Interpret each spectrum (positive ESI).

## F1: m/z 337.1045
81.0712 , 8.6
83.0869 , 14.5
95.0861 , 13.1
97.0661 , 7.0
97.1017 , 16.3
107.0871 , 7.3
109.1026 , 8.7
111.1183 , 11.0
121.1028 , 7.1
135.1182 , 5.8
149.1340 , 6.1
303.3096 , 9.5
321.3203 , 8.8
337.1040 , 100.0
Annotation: The ion is C18H18NaO5+. This ion alone may not settle the call. Retention 6.3 min.

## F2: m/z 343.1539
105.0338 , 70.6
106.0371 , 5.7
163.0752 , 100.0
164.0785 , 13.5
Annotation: [M+H]+ of C20H22O5; best candidate, uncertain: Di(propylene glycol) dibenzoate, CC(COCC(C)OC(=O)c1ccccc1)OC(=O)c1ccccc1. Likely class: Benzene and substituted derivatives. Retention 6.3 min.
Possible structures for C20H22O5 [M+H]+ (probability): 0.61 Di(propylene glycol) dibenzoate, CC(COCC(C)OC(=O)c1ccccc1)OC(=O)c1ccccc1; 0.11 2-(2-benzoyloxypropoxy)propyl benzoate, CC(COC(=O)c1ccccc1)OCC(C)OC(=O)c1ccccc1; 0.10 3-(3-benzoyloxypropoxy)propyl benzoate, O=C(OCCCOCCCOC(=O)c1ccccc1)c1ccccc1; 0.09 2-(1-benzoyloxypropan-2-yloxy)propyl benzoate, CC(COC(=O)c1ccccc1)OC(C)COC(=O)c1ccccc1; 0.09 not listed
Annotated peaks: 105.0338 C7H5O+; 163.0752 C10H11O2+

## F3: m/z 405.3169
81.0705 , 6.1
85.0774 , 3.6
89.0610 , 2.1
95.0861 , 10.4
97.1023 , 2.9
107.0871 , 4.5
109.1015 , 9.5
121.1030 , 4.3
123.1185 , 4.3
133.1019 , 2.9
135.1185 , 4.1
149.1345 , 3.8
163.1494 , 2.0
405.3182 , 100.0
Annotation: Low-mass fragments fit 109.1015 C8H13+, 95.0861 C7H11+, 81.0705 C6H9+. Retention 6.3 min.

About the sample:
Listed for the study as a whole: Homo sapiens, environmental samples
Instrument: Orbitrap (Q-Exactive)
Preparation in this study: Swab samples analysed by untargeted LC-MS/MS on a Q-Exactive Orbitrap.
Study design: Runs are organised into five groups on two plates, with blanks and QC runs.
Material: swab
